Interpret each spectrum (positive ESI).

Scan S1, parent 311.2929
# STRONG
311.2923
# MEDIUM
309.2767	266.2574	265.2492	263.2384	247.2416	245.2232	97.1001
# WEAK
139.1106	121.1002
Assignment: The ion is C20H39O2+. Class: Fatty Acyls. It comes off at 50 s.
Annotated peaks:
  97.1001 C7H13+
  121.1002 C9H13+
  139.1106 C9H15O+
  247.2416 C18H31+ loss of C2H8O2
  263.2384 C18H31O+ loss of C2H8O
  311.2923 precursor

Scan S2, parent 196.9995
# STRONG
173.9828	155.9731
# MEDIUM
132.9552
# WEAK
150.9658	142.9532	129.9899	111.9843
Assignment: Reads as inorganic or metal-containing ion. It comes off at 51 s.

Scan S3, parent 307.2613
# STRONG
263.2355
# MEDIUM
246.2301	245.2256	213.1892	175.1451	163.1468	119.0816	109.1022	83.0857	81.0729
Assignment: Best ion formula, uncertain: C20H35O2+. Much of the strong signal is not assigned to this ion. It comes off at 51 s.

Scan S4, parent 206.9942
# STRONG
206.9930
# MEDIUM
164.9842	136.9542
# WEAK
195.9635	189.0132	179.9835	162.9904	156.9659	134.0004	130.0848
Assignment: Neutral losses: HCN to 179.9835, C2H2O to 164.9842. No formula scored well. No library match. It comes off at 52 s.

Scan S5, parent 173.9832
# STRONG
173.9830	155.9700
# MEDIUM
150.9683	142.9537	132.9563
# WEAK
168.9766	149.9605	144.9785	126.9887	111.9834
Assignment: Reads as inorganic or metal-containing ion. It comes off at 53 s.

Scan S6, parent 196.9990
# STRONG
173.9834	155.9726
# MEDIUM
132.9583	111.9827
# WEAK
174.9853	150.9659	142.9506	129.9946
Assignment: Reads as inorganic or metal-containing ion. It comes off at 53 s.

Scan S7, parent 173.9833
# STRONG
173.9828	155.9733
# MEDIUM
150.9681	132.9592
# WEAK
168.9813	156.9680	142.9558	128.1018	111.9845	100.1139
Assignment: Reads as inorganic or metal-containing ion. It comes off at 54 s.

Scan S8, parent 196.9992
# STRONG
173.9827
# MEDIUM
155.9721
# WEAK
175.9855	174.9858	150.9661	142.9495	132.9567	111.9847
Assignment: Reads as inorganic or metal-containing ion. It comes off at 54 s.

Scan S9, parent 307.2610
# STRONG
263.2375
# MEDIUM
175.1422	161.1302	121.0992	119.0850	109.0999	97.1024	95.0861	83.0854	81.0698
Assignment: Best ion formula, uncertain: C20H35O2+. It comes off at 55 s.
Annotated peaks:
  81.0698 C6H9+
  83.0854 C6H11+
  95.0861 C7H11+
  97.1024 C7H13+
  109.0999 C8H13+
  119.0850 C9H11+
  263.2375 C18H31O+ loss of C2H4O

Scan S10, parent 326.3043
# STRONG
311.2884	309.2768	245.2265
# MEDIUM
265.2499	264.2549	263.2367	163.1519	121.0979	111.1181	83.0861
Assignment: Best ion formula, uncertain: C20H40NO2+. It comes off at 55 s.
Annotated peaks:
  83.0861 C6H11+
  111.1181 C8H15+
  245.2265 C18H29+ loss of C2H11NO2
  263.2367 C18H31O+ loss of C2H9NO
  265.2499 C18H33O+ loss of C2H7NO
  309.2768 C20H37O2+ loss of NH3

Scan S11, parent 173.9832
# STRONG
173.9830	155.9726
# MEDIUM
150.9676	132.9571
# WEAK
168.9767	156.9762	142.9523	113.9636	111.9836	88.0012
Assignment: Reads as inorganic or metal-containing ion. It comes off at 56 s.

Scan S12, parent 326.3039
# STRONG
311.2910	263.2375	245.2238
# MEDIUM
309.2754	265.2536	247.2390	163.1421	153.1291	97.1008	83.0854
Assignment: Best ion formula, uncertain: C20H40NO2+. It comes off at 56 s.
Annotated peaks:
  83.0854 C6H11+
  97.1008 C7H13+
  245.2238 C18H29+ loss of C2H11NO2
  263.2375 C18H31O+ loss of C2H9NO
  265.2536 C18H33O+ loss of C2H7NO
  309.2754 C20H37O2+ loss of NH3

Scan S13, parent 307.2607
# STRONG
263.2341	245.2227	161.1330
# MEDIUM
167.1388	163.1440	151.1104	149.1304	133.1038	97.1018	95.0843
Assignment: The ion is C20H35O2+. This scan alone may not settle the call. Much of the strong signal is not assigned to this ion. It comes off at 57 s.

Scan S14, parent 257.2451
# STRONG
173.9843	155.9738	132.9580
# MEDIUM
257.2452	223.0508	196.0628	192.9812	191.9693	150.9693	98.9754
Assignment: Best ion formula, uncertain: C16H33O2+. May be an in-source fragment. Much of the strong signal is not assigned to this ion. It comes off at 58 s.

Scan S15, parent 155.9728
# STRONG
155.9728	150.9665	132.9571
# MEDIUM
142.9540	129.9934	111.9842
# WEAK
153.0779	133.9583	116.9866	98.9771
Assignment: Reads as inorganic or metal-containing ion. It comes off at 58 s.

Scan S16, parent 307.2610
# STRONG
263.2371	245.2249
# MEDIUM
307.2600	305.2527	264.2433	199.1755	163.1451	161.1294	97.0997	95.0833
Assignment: Best ion formula, uncertain: C20H35O2+. It comes off at 59 s.
Annotated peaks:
  97.0997 C7H13+
  245.2249 C18H29+ loss of C2H6O2
  263.2371 C18H31O+ loss of C2H4O

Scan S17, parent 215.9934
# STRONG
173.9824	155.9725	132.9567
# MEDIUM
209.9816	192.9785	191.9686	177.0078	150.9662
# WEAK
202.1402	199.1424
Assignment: Reads as inorganic or metal-containing ion. It comes off at 59 s.

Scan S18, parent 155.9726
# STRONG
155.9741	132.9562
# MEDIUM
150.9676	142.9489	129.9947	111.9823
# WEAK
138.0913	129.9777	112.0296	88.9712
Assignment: Reads as inorganic or metal-containing ion. It comes off at 60 s.

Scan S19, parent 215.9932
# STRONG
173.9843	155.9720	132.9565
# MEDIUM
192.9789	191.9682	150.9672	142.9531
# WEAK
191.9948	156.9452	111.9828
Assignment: Reads as inorganic or metal-containing ion. This scan alone may not settle the call. It comes off at 61 s.

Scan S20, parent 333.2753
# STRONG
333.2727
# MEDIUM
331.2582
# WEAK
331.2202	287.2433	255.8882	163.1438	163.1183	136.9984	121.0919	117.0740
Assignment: Candidate ion formulas, none certain: C17H37N2O4+ (39% of fragment height). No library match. It comes off at 61 s.

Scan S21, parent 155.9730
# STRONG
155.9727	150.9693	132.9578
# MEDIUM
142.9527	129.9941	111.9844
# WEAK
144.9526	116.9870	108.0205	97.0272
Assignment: Reads as inorganic or metal-containing ion. It comes off at 62 s.

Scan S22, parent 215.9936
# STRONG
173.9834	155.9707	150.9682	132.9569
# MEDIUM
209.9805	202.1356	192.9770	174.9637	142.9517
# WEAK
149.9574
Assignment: Reads as inorganic or metal-containing ion. It comes off at 62 s.

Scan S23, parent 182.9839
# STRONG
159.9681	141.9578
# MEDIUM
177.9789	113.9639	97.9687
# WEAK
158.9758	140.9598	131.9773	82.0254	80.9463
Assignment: Reads as inorganic or metal-containing ion. It comes off at 63 s.

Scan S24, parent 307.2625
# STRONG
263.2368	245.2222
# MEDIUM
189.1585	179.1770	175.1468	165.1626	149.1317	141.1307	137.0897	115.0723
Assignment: The ion is C20H35O2+. Much of the strong signal is not assigned to this ion. It comes off at 63 s.

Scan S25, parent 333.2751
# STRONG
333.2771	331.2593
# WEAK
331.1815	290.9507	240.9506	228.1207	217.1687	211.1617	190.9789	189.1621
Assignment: Best ion formula, uncertain: C22H37O2+. This scan alone may not settle the call. It comes off at 64 s.

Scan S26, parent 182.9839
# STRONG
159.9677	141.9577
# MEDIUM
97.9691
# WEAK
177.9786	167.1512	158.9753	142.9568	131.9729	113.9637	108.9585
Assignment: Reads as inorganic or metal-containing ion. It comes off at 64 s.

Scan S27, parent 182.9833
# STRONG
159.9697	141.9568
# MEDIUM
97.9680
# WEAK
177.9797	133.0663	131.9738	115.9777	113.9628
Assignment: Reads as inorganic or metal-containing ion. It comes off at 65 s.

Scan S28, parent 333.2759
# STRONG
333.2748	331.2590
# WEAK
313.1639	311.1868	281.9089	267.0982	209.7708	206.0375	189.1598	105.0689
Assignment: Best ion formula, uncertain: C22H37O2+. This scan alone may not settle the call. Much of the strong signal is not assigned to this ion. It comes off at 65 s.

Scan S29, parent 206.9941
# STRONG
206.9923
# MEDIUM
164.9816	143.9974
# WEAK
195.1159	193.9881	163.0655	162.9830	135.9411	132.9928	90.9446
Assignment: Neutral losses: C2H2O3 to 132.9928. No formula scored well. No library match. It comes off at 65 s.

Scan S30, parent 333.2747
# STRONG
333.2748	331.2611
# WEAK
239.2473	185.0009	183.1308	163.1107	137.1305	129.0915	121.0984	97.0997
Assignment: The ion is C20H38NaO2+. This ion alone may not settle the call. It comes off at 66 s.

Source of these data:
Source: Mus musculus
Instrument: maXis
Preparation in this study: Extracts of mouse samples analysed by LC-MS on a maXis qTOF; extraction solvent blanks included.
Genotype: wild type
Model: MUP-uPA
Dataset: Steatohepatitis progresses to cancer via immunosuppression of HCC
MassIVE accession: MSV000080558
